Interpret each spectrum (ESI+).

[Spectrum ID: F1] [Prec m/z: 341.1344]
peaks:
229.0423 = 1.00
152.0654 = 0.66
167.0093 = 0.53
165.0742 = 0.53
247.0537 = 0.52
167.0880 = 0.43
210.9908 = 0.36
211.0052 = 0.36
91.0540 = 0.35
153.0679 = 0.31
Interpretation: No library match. No formula scored well. Small ions: 91.0540 C7H7+. Commonly read as 91.0540 (benzyl or tropylium), though other structures fit. tR 31.1 min.

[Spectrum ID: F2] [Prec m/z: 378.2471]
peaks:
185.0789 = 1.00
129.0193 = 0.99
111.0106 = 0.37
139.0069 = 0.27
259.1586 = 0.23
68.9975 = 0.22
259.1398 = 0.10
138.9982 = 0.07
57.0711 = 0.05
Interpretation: Best ion formula, uncertain: C18H36NO7+. Another ion of the same compound would help confirm this. Much of the strong signal is not assigned to this ion. tR 31.1 min.

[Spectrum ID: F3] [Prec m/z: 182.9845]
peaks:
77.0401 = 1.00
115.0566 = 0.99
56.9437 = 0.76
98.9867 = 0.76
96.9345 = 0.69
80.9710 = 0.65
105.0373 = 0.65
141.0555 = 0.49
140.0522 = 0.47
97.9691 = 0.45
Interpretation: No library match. No formula scored well. tR 31.1 min.

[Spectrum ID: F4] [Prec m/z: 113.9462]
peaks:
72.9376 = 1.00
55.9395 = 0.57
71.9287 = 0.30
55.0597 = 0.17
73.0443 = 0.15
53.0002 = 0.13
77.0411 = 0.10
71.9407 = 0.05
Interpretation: Reads as inorganic or metal-containing ion. Estimated probability 0.80. tR 31.1 min.

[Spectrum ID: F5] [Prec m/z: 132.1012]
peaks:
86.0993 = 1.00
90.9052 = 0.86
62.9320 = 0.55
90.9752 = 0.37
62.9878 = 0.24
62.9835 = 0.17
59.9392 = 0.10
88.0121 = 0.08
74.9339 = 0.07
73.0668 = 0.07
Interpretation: Best ion formula, uncertain: C6H14NO2+. Much of the strong signal is not assigned to this ion. tR 31.2 min.

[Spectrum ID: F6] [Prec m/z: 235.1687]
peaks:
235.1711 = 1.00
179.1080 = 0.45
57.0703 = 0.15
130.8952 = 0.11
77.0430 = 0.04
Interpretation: Likely formula C15H22O2 ([M+H]+, ion C15H23O2+). Estimated probability 0.89. tR 31.3 min.
Peak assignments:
  57.0703 C4H9+
  179.1080 C11H15O2+ (loss of C4H8)
  235.1711 C15H23O2+ precursor
Ranked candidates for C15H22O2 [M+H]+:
  CCc1ccc(C(=O)OC(CC)C(C)C)cc1, p=0.28
  3,5-Ditert-butyl-4-hydroxybenzaldehyde, CC(C)(C)c1cc(C=O)cc(C(C)(C)C)c1O, p=0.13
  other, p=0.59

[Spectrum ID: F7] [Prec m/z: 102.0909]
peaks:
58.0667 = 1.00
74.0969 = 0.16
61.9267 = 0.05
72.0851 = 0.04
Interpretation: Best ion formula, uncertain: C5H12NO+. The call may need more than this one scan. Much of the strong signal is not assigned to this ion. tR 31.4 min.

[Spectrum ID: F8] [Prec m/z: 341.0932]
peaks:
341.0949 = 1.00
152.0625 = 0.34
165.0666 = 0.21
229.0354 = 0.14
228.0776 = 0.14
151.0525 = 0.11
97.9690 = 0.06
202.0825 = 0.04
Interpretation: Likely formula C19H17O4P ([M+H]+, ion C19H18O4P+). tR 31.4 min.

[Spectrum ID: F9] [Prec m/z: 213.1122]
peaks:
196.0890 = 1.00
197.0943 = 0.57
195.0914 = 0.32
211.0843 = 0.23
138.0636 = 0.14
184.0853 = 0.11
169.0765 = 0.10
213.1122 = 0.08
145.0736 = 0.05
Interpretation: Likely formula C12H12N4 ([M+H]+, ion C12H13N4+). tR 31.4 min.

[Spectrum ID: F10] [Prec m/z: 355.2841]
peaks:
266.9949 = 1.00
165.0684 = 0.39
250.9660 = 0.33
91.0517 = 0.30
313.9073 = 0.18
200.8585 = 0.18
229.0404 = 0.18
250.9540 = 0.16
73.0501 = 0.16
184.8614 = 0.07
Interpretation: Best ion formula, uncertain: C21H39O4+. The call may need more than this one scan. tR 31.5 min.

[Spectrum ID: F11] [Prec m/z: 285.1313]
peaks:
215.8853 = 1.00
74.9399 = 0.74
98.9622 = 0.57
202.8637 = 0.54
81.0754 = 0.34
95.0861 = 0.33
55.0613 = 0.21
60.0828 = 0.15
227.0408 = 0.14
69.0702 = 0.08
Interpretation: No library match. No formula scored well. Small ions: 95.0861 C7H11+, 69.0702 C5H9+. tR 31.6 min.

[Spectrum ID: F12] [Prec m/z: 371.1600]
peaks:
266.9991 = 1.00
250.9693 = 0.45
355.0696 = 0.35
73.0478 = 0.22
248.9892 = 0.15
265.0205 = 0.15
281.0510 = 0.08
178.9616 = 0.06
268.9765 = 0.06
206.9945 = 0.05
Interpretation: Reads as siloxane background ion. Estimated probability 0.95. tR 31.6 min.

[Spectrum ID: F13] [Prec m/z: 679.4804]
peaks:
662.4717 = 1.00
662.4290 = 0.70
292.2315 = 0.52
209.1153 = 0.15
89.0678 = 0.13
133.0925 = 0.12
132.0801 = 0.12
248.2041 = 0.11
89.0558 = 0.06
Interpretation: Best ion formula, uncertain: C35H68NO11+. The selected precursor is its M+1 isotope peak. tR 31.7 min.

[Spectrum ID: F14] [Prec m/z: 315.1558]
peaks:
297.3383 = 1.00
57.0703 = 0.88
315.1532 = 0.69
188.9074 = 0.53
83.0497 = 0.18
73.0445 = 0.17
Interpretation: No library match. No formula scored well. Small ions: 83.0497 C5H7O+, 57.0703 C4H9+. tR 32.0 min.

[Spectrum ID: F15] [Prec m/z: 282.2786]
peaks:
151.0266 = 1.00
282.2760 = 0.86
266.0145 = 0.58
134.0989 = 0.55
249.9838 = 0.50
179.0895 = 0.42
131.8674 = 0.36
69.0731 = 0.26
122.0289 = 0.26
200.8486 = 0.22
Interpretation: Best ion formula, uncertain: C18H36NO+. Much of the strong signal is not assigned to this ion. tR 32.0 min.

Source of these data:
Source given for the study: vinegar
Mass spectrometer: Agilent 5977B,  TripleTOF5600
This injection: material: commercial vinegar
Project: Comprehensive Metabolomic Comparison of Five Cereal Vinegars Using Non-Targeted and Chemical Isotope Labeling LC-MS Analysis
